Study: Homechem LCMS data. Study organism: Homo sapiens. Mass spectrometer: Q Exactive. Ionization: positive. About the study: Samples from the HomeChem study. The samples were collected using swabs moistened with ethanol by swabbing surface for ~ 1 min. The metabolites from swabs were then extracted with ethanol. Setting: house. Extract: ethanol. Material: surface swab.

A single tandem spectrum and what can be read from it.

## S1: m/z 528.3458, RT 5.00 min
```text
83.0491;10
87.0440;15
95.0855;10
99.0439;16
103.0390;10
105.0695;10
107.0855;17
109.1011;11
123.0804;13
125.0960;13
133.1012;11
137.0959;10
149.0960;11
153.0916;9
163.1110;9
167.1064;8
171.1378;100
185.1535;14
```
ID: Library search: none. Tentative formulas, best first: C28H51NO6P+ 0.27. Fragments with one fitting formula: 171.1378 C10H19O2+, 153.0916 C9H13O2+, 149.0960 C10H13O+, 137.0959 C9H13O+, 133.1012 C10H13+, 125.0960 C8H13O+, 123.0804 C8H11O+, 109.1011 C8H13+, 107.0855 C8H11+, 105.0695 C8H9+, 103.0390 C4H7O3+, 99.0439 C5H7O2+, 95.0855 C7H11+, 87.0440 C4H7O2+, 83.0491 C5H7O+.
